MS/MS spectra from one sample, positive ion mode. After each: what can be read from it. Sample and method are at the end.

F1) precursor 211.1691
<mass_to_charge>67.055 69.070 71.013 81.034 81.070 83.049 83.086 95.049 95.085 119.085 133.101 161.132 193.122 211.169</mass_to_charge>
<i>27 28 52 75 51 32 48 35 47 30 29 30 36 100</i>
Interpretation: Likely formula C13H22O2 ([M+H]+, ion C13H23O2+). tR 7.6 min.
Peaks:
67.055 C5H7+
69.070 C5H9+
71.013 C3H3O2+
81.034 C5H5O+
81.070 C6H9+
83.049 C5H7O+
83.086 C6H11+
95.049 C6H7O+
95.085 C7H11+
161.132 C12H17+ (CH6O2 lost)
211.169 C13H23O2+ precursor

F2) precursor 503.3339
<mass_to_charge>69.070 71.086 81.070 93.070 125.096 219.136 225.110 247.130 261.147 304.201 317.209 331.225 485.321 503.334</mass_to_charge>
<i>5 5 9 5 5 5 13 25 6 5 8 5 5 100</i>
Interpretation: Ion formula probably C28H48NaO6+. A better scan would help confirm this. tR 7.6 min.
Peaks:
69.070 C5H9+
71.086 C5H11+
81.070 C6H9+
93.070 C7H9+
125.096 C8H13O+
219.136 C12H20NaO2+
225.110 C10H18NaO4+
247.130 C13H20NaO3+
261.147 C14H22NaO3+
317.209 C18H30NaO3+
331.225 C19H32NaO3+
503.334 C28H48NaO6+ precursor

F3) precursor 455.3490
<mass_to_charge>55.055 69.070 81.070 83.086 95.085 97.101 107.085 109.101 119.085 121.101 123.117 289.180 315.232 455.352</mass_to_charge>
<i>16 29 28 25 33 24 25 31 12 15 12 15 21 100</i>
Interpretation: Tentative formulas, best first: C25H47N2O5+ 0.24. Small ions: 123.117 C9H15+, 119.085 C9H11+, 109.101 C8H13+, 107.085 C8H11+, 97.101 C7H13+, 95.085 C7H11+, 83.086 C6H11+, 81.070 C6H9+, 69.070 C5H9+, 55.055 C4H7+. tR 7.6 min.

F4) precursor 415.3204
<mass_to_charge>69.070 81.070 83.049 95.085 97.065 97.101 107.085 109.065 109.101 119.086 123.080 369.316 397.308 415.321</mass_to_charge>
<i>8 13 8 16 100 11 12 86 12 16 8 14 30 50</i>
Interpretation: [M+H]+ of C27H42O3; a weak lead is Delta4-dafachronate, CC(CCCC(C)C1CCC2C3CCC4=CC(=O)CCC4(C)C3CCC12C)C(=O)O or something close to it. Class: Steroids and steroid derivatives. tR 7.6 min.
Peaks:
69.070 C5H9+
81.070 C6H9+
83.049 C5H7O+
95.085 C7H11+
97.065 C6H9O+
97.101 C7H13+
107.085 C8H11+
109.065 C7H9O+
109.101 C8H13+
119.086 C9H11+
123.080 C8H11O+
369.316 C26H41O+ (CH2O2 lost)
415.321 C27H43O3+ precursor
Structure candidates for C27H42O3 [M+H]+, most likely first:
Delta4-dafachronate, CC(CCCC(C)C1CCC2C3CCC4=CC(=O)CCC4(C)C3CCC12C)C(=O)O (0.35)
CC(C)CCCC(C(=O)O)C1CCC2C3CCC4=CC(=O)CCC4(C)C3CCC12C (in silico) (0.05)
not listed (0.60)

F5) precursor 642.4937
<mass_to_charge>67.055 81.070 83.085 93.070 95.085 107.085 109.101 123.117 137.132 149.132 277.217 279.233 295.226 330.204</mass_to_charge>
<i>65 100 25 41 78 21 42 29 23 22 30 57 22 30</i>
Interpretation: Tentative formulas, best first: C36H68NO8+ 0.87. Under C36H68NO8+: main product ions: 295.226 C18H31O3+, 279.233 C18H31O2+, 149.132 C11H17+, 137.132 C10H17+, 123.117 C9H15+, 109.101 C8H13+, 107.085 C8H11+, 95.085 C7H11+, 93.070 C7H9+, 83.085 C6H11+, 81.070 C6H9+, 67.055 C5H7+. tR 7.6 min.

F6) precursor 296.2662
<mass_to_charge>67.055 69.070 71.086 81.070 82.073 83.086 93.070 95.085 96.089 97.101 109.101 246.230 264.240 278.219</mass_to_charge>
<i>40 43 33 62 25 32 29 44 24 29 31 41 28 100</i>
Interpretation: Ion formula C19H35O2+; adduct and structure open. The selected precursor is its M+1 isotope peak. tR 7.7 min.

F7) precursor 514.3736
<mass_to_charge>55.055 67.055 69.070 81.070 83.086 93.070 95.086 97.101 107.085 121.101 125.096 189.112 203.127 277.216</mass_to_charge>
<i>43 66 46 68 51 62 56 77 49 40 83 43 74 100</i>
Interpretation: Ion formula probably C28H52NO7+. tR 7.7 min.
Peaks:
55.055 C4H7+
67.055 C5H7+
69.070 C5H9+
81.070 C6H9+
83.086 C6H11+
93.070 C7H9+
95.086 C7H11+
97.101 C7H13+
107.085 C8H11+
125.096 C8H13O+
189.112 C9H17O4+
203.127 C10H19O4+
277.216 C18H29O2+

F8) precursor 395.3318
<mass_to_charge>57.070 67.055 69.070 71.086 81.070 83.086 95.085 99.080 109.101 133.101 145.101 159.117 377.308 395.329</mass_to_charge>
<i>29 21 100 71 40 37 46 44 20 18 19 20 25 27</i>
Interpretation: Ion formula probably C28H43O+. A better scan would help confirm this. tR 7.7 min.
Peaks:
57.070 C4H9+
67.055 C5H7+
69.070 C5H9+
71.086 C5H11+
81.070 C6H9+
83.086 C6H11+
95.085 C7H11+
99.080 C6H11O+
109.101 C8H13+
145.101 C11H13+
159.117 C12H15+
395.329 C28H43O+ precursor

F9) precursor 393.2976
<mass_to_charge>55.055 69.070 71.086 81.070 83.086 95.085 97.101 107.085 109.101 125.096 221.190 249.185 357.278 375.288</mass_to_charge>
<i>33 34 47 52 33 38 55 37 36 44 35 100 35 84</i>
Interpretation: Small ions: 125.096 C8H13O+, 109.101 C8H13+, 107.085 C8H11+, 97.101 C7H13+, 95.085 C7H11+, 83.086 C6H11+, 81.070 C6H9+, 71.086 C5H11+, 69.070 C5H9+, 55.055 C4H7+. tR 7.7 min.

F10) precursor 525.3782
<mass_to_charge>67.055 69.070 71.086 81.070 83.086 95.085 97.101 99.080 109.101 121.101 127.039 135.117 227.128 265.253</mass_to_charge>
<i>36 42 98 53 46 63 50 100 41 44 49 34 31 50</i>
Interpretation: Ion formula probably C30H53O7+. tR 7.7 min.
Peaks:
67.055 C5H7+
69.070 C5H9+
71.086 C5H11+
81.070 C6H9+
83.086 C6H11+
95.085 C7H11+
97.101 C7H13+
99.080 C6H11O+
109.101 C8H13+
127.039 C6H7O3+
227.128 C12H19O4+
265.253 C18H33O+

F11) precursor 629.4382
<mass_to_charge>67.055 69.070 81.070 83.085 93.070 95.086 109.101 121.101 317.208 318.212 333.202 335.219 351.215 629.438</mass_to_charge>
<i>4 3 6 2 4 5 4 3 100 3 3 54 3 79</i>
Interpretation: Likely formula C36H62O7 ([M+Na]+, ion C36H62NaO7+). Class: Fatty Acyls. tR 7.7 min.
Peaks:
81.070 C6H9+
93.070 C7H9+
95.086 C7H11+
317.208 C18H30NaO3+
335.219 C18H32NaO4+
629.438 C36H62NaO7+ precursor

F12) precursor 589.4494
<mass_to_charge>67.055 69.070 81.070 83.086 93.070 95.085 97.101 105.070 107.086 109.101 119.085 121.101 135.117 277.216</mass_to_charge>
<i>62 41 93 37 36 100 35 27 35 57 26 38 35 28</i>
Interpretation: Tentative formulas, best first: C33H65O6S+ 0.11. Small ions: 119.085 C9H11+, 109.101 C8H13+, 107.086 C8H11+, 105.070 C8H9+, 97.101 C7H13+, 95.085 C7H11+, 93.070 C7H9+, 83.086 C6H11+, 81.070 C6H9+, 69.070 C5H9+, 67.055 C5H7+. tR 7.7 min.

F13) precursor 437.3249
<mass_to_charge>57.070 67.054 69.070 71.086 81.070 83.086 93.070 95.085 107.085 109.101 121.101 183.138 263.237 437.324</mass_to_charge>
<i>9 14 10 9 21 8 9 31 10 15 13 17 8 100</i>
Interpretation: Tentative formulas, best first: C26H45O5+ 0.56. If right, neutral C26H44O5, [M+H]+. Under C26H45O5+: peaks explained: 263.237 C18H31O+, 183.138 C11H19O2+, 109.101 C8H13+, 107.085 C8H11+, 95.085 C7H11+, 93.070 C7H9+, 83.086 C6H11+, 81.070 C6H9+, 71.086 C5H11+, 69.070 C5H9+, 67.054 C5H7+, 57.070 C4H9+. tR 7.7 min.

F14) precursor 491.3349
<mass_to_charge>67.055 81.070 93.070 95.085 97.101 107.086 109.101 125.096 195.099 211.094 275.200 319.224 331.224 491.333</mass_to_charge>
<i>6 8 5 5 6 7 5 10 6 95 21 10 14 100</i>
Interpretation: Small ions: 125.096 C8H13O+, 109.101 C8H13+, 107.086 C8H11+, 97.101 C7H13+, 95.085 C7H11+, 93.070 C7H9+, 81.070 C6H9+, 67.055 C5H7+. tR 7.7 min.

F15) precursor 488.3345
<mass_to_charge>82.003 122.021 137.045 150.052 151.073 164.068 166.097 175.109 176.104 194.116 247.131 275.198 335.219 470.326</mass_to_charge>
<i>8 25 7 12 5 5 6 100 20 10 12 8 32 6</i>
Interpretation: Ion formula probably C27H47NNaO5+. Another ion of the same compound would help confirm this. tR 7.7 min.
Peaks:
122.021 C4H5NNaO2+
137.045 C4H9O5+
150.052 C6H9NNaO2+
151.073 C7H12NaO2+
164.068 C7H11NNaO2+
175.109 C10H16NaO+
176.104 C9H15NNaO+
194.116 C9H17NNaO2+
247.131 C13H20NaO3+
275.198 C16H28NaO2+
335.219 C18H32NaO4+

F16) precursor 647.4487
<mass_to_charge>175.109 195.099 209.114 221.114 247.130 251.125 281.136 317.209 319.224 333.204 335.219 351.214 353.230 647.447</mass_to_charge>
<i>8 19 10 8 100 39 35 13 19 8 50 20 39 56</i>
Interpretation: Ion formula probably C36H64NaO8+. Another ion of the same compound would help confirm this. tR 7.7 min.
Peaks:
175.109 C10H16NaO+
195.099 C9H16NaO3+
209.114 C10H18NaO3+
221.114 C11H18NaO3+
247.130 C13H20NaO3+
251.125 C12H20NaO4+
281.136 C13H22NaO5+
317.209 C18H30NaO3+
319.224 C18H32NaO3+
333.204 C18H30NaO4+
335.219 C18H32NaO4+
351.214 C18H32NaO5+
353.230 C18H34NaO5+
647.447 C36H64NaO8+ precursor

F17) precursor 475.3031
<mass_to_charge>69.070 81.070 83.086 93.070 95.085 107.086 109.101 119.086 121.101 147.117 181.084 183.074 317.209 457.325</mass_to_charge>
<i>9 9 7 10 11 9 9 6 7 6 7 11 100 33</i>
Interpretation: Ion formula probably C26H44NaO6+. tR 7.7 min.
Peaks:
69.070 C5H9+
81.070 C6H9+
83.086 C6H11+
93.070 C7H9+
95.085 C7H11+
107.086 C8H11+
109.101 C8H13+
119.086 C9H11+
147.117 C11H15+
181.084 C8H14NaO3+
317.209 C18H30NaO3+

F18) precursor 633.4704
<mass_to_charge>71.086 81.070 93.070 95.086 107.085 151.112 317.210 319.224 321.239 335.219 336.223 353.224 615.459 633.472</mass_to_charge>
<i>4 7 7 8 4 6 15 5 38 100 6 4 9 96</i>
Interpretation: Likely formula C36H66O7 ([M+Na]+, ion C36H66NaO7+). Class: Fatty Acyls. tR 7.8 min.
Peaks:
71.086 C5H11+
81.070 C6H9+
93.070 C7H9+
95.086 C7H11+
151.112 C10H15O+
317.210 C20H29O3+
319.224 C18H32NaO3+
321.239 C18H34NaO3+
335.219 C18H32NaO4+
615.459 C36H64NaO6+ (H2O lost)
633.472 C36H66NaO7+ precursor
Structure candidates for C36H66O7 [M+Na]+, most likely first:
CCCCCC=CCC(O)C(O)CCCCCCCC(=O)OOC(=O)CCCCCCCC=CCC(O)CCCCCC (in silico) (0.15)
CCCCCCC(O)CC=CCCCCCCCC(=O)OOOC(=O)CCCCCCCC=CCC(O)CCCCCC (0.06)
not listed (0.79)

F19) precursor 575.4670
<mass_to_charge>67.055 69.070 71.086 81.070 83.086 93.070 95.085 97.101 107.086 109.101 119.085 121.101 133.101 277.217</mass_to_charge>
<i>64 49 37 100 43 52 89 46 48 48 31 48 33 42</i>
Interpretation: Ion formula probably C36H63O5+. tR 7.8 min.
Peaks:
67.055 C5H7+
69.070 C5H9+
71.086 C5H11+
81.070 C6H9+
83.086 C6H11+
93.070 C7H9+
95.085 C7H11+
97.101 C7H13+
107.086 C8H11+
109.101 C8H13+
119.085 C9H11+
277.217 C18H29O2+

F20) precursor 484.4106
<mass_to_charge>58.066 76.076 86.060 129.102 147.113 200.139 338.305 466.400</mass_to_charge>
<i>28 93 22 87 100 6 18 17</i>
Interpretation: Likely formula C27H53N3O4 ([M+H]+, ion C27H54N3O4+). tR 7.8 min.
Peaks:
58.066 C3H8N+
76.076 C3H10NO+
86.060 C4H8NO+
129.102 C6H13N2O+
147.113 C6H15N2O2+
200.139 C9H18N3O2+
338.305 C21H40NO2+
466.400 C27H52N3O3+ (H2O lost)

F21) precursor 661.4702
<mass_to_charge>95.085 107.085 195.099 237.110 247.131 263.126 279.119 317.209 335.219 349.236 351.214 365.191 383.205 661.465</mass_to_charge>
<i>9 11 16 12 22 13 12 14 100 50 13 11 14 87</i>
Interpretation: Small ions: 95.085 C7H11+. tR 7.8 min.

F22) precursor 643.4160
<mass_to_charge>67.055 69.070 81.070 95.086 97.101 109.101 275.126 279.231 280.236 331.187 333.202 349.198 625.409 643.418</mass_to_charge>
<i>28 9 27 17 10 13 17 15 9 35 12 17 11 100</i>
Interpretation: Ion formula probably C36H60NaO8+. tR 7.8 min.
Peaks:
67.055 C5H7+
69.070 C5H9+
81.070 C6H9+
95.086 C7H11+
97.101 C7H13+
109.101 C8H13+
275.126 C14H20NaO4+
279.231 C18H31O2+
331.187 C18H28NaO4+
333.202 C18H30NaO4+
349.198 C18H30NaO5+
625.409 C36H58NaO7+ (H2O lost)
643.418 C36H60NaO8+ precursor

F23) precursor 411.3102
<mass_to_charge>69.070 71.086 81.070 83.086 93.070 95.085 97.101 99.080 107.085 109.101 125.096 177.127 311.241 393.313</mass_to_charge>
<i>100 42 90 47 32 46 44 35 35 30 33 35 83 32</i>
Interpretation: Ion formula probably C24H43O5+. tR 7.8 min.
Peaks:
69.070 C5H9+
71.086 C5H11+
81.070 C6H9+
83.086 C6H11+
93.070 C7H9+
95.085 C7H11+
97.101 C7H13+
99.080 C6H11O+
107.085 C8H11+
109.101 C8H13+
125.096 C8H13O+
177.127 C12H17O+

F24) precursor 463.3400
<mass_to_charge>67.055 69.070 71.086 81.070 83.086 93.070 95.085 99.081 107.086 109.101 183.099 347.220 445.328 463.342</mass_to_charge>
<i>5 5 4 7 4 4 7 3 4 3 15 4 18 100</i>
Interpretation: Tentative formulas, best first: C26H48NaO5+ 0.09. Neutral losses: H2O to 445.328. Small ions: 109.101 C8H13+, 107.086 C8H11+, 99.081 C6H11O+, 95.085 C7H11+, 93.070 C7H9+, 83.086 C6H11+, 81.070 C6H9+, 71.086 C5H11+, 69.070 C5H9+, 67.055 C5H7+. tR 7.8 min.

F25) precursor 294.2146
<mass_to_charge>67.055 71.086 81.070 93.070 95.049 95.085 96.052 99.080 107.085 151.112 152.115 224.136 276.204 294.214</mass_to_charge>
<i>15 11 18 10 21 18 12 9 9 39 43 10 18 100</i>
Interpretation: Ion formula C18H29O3+; adduct and structure open. The selected precursor is its M+1 isotope peak. tR 7.8 min.

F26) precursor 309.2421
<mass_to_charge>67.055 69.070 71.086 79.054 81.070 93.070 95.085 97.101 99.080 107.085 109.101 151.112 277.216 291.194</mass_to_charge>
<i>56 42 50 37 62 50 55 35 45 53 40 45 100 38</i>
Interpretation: Tentatively the lipid FA 18:3;O methyl ester (C19H32O3, [M+H]+). tR 7.8 min.
Peaks:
67.055 C5H7+
69.070 C5H9+
71.086 C5H11+
79.054 C6H7+
81.070 C6H9+
93.070 C7H9+
95.085 C7H11+
97.101 C7H13+
99.080 C6H11O+
107.085 C8H11+
109.101 C8H13+
151.112 C10H15O+
277.216 C18H29O2+ (CH4O lost)

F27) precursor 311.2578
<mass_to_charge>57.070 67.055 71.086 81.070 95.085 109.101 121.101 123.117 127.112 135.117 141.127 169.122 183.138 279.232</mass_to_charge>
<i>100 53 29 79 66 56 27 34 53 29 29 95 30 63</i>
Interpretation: Probably FA 18:2;O methyl ester, C19H34O3, as [M+H]+. tR 7.8 min.
Peaks:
57.070 C4H9+
67.055 C5H7+
71.086 C5H11+
81.070 C6H9+
95.085 C7H11+
109.101 C8H13+
123.117 C9H15+
127.112 C8H15O+
141.127 C9H17O+
169.122 C10H17O2+
183.138 C11H19O2+
279.232 C18H31O2+ (CH4O lost)

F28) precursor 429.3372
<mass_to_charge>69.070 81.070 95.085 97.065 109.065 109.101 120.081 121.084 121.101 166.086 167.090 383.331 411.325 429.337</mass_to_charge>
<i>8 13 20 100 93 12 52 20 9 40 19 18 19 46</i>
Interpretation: Neutral losses: CH2O2 to 383.331. Small ions: 166.086 C9H12NO2+, 120.081 C8H10N+, 109.101 C8H13+, 109.065 C7H9O+, 97.065 C6H9O+, 95.085 C7H11+, 81.070 C6H9+, 69.070 C5H9+. Often a marker: 120.081 (phenylalanine immonium); isomers are possible. tR 7.9 min.

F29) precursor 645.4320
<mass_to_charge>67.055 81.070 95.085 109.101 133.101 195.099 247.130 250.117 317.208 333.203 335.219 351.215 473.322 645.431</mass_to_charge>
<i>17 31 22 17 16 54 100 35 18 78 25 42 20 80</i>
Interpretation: Likely formula C36H62O8 ([M+Na]+, ion C36H62NaO8+). tR 7.9 min.
Peaks:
67.055 C5H7+
81.070 C6H9+
95.085 C7H11+
109.101 C8H13+
195.099 C9H16NaO3+
247.130 C13H20NaO3+
317.208 C18H30NaO3+
333.203 C18H30NaO4+
335.219 C18H32NaO4+
351.215 C18H32NaO5+
473.322 C27H46NaO5+
645.431 C36H62NaO8+ precursor

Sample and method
Source given for the study: environmental samples
Acquired on: Q Exactive
Preparation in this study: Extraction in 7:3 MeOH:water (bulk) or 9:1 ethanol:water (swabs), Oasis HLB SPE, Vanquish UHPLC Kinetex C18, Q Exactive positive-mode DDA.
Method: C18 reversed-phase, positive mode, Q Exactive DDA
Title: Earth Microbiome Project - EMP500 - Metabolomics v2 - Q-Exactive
